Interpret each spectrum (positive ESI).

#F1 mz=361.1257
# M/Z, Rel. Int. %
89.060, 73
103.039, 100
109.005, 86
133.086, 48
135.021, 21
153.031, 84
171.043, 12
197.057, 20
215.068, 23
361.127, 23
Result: Mass differences fit C6H10O4 to 215.068. Small ions: 103.039 C4H7O3+, 89.060 C4H9O2+. Candidate ion formulas, none certain: C17H22NaO7+, score 0.22. RT = 0.5 min

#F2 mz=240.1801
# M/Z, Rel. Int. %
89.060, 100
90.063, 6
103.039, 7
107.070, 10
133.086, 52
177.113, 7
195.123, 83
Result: [M+NH4]+ of C10H22O5, probably 3,6,9,12-Tetraoxatetradecan-1-ol, CCOCCOCCOCCOCCO. RT = 0.5 min.
Structure candidates for C10H22O5 [M+NH4]+, most likely first: 3,6,9,12-Tetraoxatetradecan-1-ol, CCOCCOCCOCCOCCO 0.76; other 0.24
Assigned peaks: 195.123 C8H19O5+ loss of C2H7N; 107.070 C4H11O3+ (*OCCOCCO); 103.039 C4H7O3+ loss of C6H19NO2; 89.060 C4H9O2+ loss of C6H17NO3

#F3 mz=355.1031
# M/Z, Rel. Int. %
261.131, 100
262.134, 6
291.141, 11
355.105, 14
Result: Ion C11H24NaO9S+, likely [M+Na]+ of C11H24O9S; structure open. RT = 0.5 min.
Structure candidates for C11H24O9S [M+Na]+, most likely first: O=S(O)OCOCCOCCOCCOCCOCCO (in silico) 0.14; other 0.86
Assigned peaks: 355.105 C11H24NaO9S+ (precursor); 291.141 C11H24NaO7+ loss of O2S; 261.131 C10H22NaO6+ loss of CH2O3S

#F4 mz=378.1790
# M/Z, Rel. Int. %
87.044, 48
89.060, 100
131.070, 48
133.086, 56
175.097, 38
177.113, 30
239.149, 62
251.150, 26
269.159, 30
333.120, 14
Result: Mass differences fit C2H7N to 333.120. Small ions: 89.060 C4H9O2+, 87.044 C4H7O2+. RT = 0.5 min

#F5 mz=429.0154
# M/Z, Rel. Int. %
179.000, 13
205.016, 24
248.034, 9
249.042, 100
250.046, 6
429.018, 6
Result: Candidate ion formulas, none certain: C14H13N4O8S2+, score 0.12. RT = 0.5 min

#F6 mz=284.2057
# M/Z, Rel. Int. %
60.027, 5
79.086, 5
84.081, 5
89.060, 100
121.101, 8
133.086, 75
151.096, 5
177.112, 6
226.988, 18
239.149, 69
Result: Tentatively 3,6,9,12,15-Pentaoxaheptadecan-1-ol, CCOCCOCCOCCOCCOCCO (C12H26O6, [M+NH4]+). RT = 0.5 min.
Structure candidates for C12H26O6 [M+NH4]+, most likely first: 3,6,9,12,15-Pentaoxaheptadecan-1-ol, CCOCCOCCOCCOCCOCCO 0.53; other 0.47
Assigned peaks: 239.149 C10H23O6+ loss of C2H7N; 151.096 C6H15O4+ loss of C6H15NO2; 121.101 C9H13+ loss of C3H17NO6; 89.060 C4H9O2+ loss of C8H21NO4

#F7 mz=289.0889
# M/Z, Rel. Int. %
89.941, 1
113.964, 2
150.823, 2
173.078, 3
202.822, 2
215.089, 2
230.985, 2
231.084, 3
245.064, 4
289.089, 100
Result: Tentative composition C10H18NaO8+. RT = 0.6 min.
Assigned peaks: 289.089 C10H18NaO8+ (precursor); 245.064 C8H14NaO7+ loss of C2H4O; 231.084 C8H16NaO6+ loss of C2H2O2; 215.089 C8H16NaO5+ loss of C2H2O3; 173.078 C6H14NaO4+ loss of C4H4O4

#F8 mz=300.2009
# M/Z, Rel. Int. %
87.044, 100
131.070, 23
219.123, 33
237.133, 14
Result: [M+NH4]+ of C12H26O7; a weak lead is Hexaethylene glycol, OCCOCCOCCOCCOCCOCCO or something close to it. RT = 0.6 min.
Structure candidates for C12H26O7 [M+NH4]+, most likely first: Hexaethylene glycol, OCCOCCOCCOCCOCCOCCO 0.30; other 0.70
Assigned peaks: 237.133 C10H21O6+ loss of C2H9NO; 219.123 C10H19O5+ loss of C2H11NO2; 131.070 C6H11O3+ loss of C6H19NO4; 87.044 C4H7O2+

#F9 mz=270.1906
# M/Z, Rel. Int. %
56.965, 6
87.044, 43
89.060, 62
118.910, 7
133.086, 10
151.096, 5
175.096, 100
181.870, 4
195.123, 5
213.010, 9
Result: Tentative composition C11H28NO6+. RT = 0.6 min.
Assigned peaks: 195.123 C8H19O5+ loss of C3H9NO; 175.096 C8H15O4+ loss of C3H13NO2; 151.096 C6H15O4+ loss of C5H13NO2; 89.060 C4H9O2+ loss of C7H19NO4; 87.044 C4H7O2+ loss of C7H21NO4

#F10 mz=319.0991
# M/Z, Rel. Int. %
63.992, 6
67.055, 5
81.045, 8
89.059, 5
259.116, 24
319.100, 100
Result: Small ions: 89.059 C4H9O2+, 81.045 C4H5N2+, 67.055 C5H7+. RT = 0.6 min

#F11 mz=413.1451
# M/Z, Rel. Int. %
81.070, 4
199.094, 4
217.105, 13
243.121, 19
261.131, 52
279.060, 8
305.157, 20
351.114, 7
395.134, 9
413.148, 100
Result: Mass differences fit H2O to 395.134. Candidate ion formulas, none certain: C19H24F2N2O4P+, score 0.61. If right, neutral C19H23F2N2O4P, [M+H]+. Assuming C19H24F2N2O4P+: main product ions: 395.134 C19H22F2N2O3P+, 199.094 C11H13F2O+, 81.070 C6H9+. RT = 0.6 min

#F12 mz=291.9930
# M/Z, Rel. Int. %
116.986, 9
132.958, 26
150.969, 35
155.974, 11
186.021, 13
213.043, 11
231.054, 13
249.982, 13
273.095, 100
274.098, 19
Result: Probably not a sample metabolite as such: iron adduct ion, FeC14H8N2O2+. RT = 0.6 min

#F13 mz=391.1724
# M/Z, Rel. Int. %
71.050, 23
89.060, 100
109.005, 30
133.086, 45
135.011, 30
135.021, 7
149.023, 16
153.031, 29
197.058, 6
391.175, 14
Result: Small ions: 89.060 C4H9O2+, 71.050 C4H7O+. RT = 0.7 min

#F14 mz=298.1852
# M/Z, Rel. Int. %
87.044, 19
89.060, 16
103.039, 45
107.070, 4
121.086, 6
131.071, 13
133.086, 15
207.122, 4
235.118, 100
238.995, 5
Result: Ion C12H28NO7+, likely [M+NH4]+ of C12H24O7; structure open. RT = 0.7 min.
Assigned peaks: 235.118 C10H19O6+ loss of C2H9NO; 207.122 C9H19O5+ loss of C3H9NO2; 131.071 C6H11O3+ loss of C6H17NO4; 121.086 C5H13O3+ loss of C7H15NO4; 107.070 C4H11O3+ loss of C8H17NO4; 103.039 C4H7O3+ loss of C8H21NO4; 89.060 C4H9O2+; 87.044 C4H7O2+

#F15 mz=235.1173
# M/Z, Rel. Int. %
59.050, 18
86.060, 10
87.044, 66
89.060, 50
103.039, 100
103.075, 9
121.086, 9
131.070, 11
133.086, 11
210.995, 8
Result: Ion C10H19O6+, likely [M+H]+ of C10H18O6; structure open. RT = 0.7 min.
Structure candidates, most likely first: O=C1COCCOCCOCCOCCO1 as [M+H]+ (in silico) 0.12; O=C(CO)OCCOCCOCCOCCO as [M+H-H2O]+ 0.05; other 0.83
Assigned peaks: 131.070 C6H11O3+ loss of C4H8O3; 121.086 C5H13O3+ loss of C5H6O3; 103.075 C5H11O2+ loss of C5H8O4; 103.039 C4H7O3+ loss of C6H12O3; 89.060 C4H9O2+ loss of C6H10O4; 87.044 C4H7O2+ loss of C6H12O4; 59.050 C3H7O+ loss of C7H12O5

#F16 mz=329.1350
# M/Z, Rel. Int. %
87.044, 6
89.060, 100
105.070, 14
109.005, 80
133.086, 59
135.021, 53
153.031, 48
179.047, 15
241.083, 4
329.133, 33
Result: Tentative composition C14H21N2O7+. This scan alone may not settle the call. RT = 0.7 min

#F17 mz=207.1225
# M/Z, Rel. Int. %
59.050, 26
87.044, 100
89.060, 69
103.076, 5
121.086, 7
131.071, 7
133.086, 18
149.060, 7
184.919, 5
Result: [M+H]+ of C9H18O5; a weak lead is methyl 3-[2-(2-methoxyethoxy)ethoxy]propanoate, COCCOCCOCCC(=O)OC or something close to it. RT = 0.7 min.
Structure candidates for C9H18O5 [M+H]+, most likely first: methyl 3-[2-(2-methoxyethoxy)ethoxy]propanoate, COCCOCCOCCC(=O)OC 0.46; other 0.54
Assigned peaks: 131.071 C6H11O3+ loss of C3H8O2; 121.086 C5H13O3+ loss of C4H6O2; 103.076 C5H11O2+ loss of C4H8O3; 89.060 C4H9O2+ loss of C5H10O3; 87.044 C4H7O2+ loss of C5H12O3; 59.050 C3H7O+ loss of C6H12O4

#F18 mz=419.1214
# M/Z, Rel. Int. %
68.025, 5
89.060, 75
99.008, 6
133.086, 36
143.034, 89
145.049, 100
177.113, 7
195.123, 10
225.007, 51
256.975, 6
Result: Ion C14H27O12S+, likely [M+H]+ of C14H26O12S; structure open. This scan alone may not settle the call. RT = 0.7 min.
Assigned peaks: 225.007 C6H9O7S+ loss of C8H18O5; 195.123 C8H19O5+; 145.049 C6H9O4+; 143.034 C6H7O4+; 99.008 C4H3O3+; 89.060 C4H9O2+

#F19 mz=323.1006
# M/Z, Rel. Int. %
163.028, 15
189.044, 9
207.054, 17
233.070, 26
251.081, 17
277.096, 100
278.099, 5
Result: Reads as metal adduct ion. RT = 0.8 min

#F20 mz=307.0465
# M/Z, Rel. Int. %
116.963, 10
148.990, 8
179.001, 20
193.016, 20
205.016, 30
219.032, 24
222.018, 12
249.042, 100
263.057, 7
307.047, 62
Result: Candidate ion formulas, none certain: C11H15O8S+, score 0.12. RT = 0.9 min

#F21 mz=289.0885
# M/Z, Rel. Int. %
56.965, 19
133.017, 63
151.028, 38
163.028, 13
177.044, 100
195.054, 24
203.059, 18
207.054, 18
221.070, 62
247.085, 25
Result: Probably not a sample metabolite as such: calcium adduct ion, CaC10H21N2O3S+. RT = 0.9 min

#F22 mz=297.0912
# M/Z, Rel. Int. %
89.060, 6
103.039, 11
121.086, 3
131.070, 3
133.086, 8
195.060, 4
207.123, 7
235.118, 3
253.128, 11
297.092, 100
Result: Small ions: 103.039 C4H7O3+, 89.060 C4H9O2+. RT = 1.0 min

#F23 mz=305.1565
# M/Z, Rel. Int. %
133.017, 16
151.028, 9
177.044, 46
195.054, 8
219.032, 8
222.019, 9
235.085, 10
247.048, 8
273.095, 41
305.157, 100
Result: Tentative composition C12H26NaO7+. Another ion of the same compound would help confirm this. RT = 1.0 min

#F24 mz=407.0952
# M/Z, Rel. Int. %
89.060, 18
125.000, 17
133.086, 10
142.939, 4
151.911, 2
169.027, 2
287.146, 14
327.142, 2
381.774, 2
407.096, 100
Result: Small ions: 89.060 C4H9O2+. RT = 1.0 min

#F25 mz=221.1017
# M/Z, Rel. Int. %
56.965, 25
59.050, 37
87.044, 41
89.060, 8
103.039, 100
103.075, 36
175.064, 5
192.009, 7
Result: Ion C9H17O6+, likely [M+H]+ of C9H16O6; structure open. RT = 1.0 min.
Assigned peaks: 103.075 C5H11O2+ loss of C4H6O4; 103.039 C4H7O3+ loss of C5H10O3; 89.060 C4H9O2+ loss of C5H8O4; 87.044 C4H7O2+ loss of C5H10O4; 59.050 C3H7O+ loss of C6H10O5

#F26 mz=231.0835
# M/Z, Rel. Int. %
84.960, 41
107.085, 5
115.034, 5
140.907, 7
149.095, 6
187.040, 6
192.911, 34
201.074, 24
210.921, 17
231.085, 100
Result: Mass differences fit CH2O to 201.074. Small ions: 107.085 C8H11+. RT = 1.1 min

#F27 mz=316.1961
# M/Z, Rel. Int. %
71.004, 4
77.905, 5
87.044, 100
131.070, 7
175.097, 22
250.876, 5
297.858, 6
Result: Tentative composition C12H30NO8+. RT = 1.1 min.
Assigned peaks: 131.070 C6H11O3+ loss of C6H19NO5; 87.044 C4H7O2+

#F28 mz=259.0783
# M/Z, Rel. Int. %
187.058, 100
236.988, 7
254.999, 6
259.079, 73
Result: Candidate ion formulas, none certain: C15H15O2S+, score 0.81; C9H16NaO7+, score 0.10. RT = 1.1 min

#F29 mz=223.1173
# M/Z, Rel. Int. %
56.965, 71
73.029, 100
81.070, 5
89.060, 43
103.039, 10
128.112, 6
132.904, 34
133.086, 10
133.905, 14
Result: Tentatively 2-[2-[2-(2-hydroxyethoxy)ethoxy]ethoxy]ethyl formate, O=COCCOCCOCCOCCO (C9H18O6, [M+H]+). RT = 1.1 min.
Structure candidates for C9H18O6 [M+H]+, most likely first: 2-[2-[2-(2-hydroxyethoxy)ethoxy]ethoxy]ethyl formate, O=COCCOCCOCCOCCO 0.60; other 0.40
Assigned peaks: 103.039 C4H7O3+ loss of C5H12O3; 89.060 C4H9O2+ loss of C5H10O4; 81.070 C6H9+ loss of C3H10O6; 73.029 C3H5O2+ loss of C6H14O4

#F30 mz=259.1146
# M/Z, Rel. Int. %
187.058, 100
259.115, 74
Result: Candidate ion formulas, none certain: C16H19OS+, score 0.42. RT = 1.1 min

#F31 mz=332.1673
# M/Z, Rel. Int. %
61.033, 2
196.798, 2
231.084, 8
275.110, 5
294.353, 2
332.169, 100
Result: Ion C13H27NNaO7+, likely [M+Na]+ of C13H27NO7; structure open. Another ion of the same compound would help confirm this. RT = 1.1 min.
Assigned peaks: 332.169 C13H27NNaO7+ (precursor); 275.110 C10H20NaO7+ loss of C3H7N; 231.084 C8H16NaO6+ loss of C5H11NO

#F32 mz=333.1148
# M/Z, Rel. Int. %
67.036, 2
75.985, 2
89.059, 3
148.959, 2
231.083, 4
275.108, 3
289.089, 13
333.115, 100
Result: Tentative composition C12H22NaO9+. This scan alone may not settle the call. RT = 1.1 min.
Assigned peaks: 333.115 C12H22NaO9+ (precursor); 289.089 C10H18NaO8+ loss of C2H4O; 231.083 C8H16NaO6+ loss of C4H6O3; 89.059 C4H9O2+

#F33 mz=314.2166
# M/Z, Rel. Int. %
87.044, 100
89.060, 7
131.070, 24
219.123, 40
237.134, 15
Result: Tentative composition C13H32NO7+. The call may need more than this one scan. RT = 1.2 min.
Structure candidates for C13H28O7 [M+NH4]+, most likely first: hexaethylene glycol monomethyl ether, COCCOCCOCCOCCOCCOCCO 0.21; OCCCOCCOCCOCCOCCOCCO 0.04; other 0.75
Assigned peaks: 237.134 C10H21O6+ loss of C3H11NO; 219.123 C10H19O5+ loss of C3H13NO2; 131.070 C6H11O3+ loss of C7H21NO4; 89.060 C4H9O2+; 87.044 C4H7O2+

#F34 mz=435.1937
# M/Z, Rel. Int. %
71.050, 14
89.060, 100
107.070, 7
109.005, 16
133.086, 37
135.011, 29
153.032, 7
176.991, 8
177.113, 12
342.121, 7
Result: Small ions: 107.070 C4H11O3+, 89.060 C4H9O2+, 71.050 C4H7O+. RT = 1.2 min

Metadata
Instrument: Q Exactive
Study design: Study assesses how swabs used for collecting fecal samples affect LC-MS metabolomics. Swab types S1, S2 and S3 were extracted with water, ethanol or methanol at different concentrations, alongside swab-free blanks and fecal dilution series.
Run type: blank
Method: C18 RP-UHPLC Q Exactive positive
Title: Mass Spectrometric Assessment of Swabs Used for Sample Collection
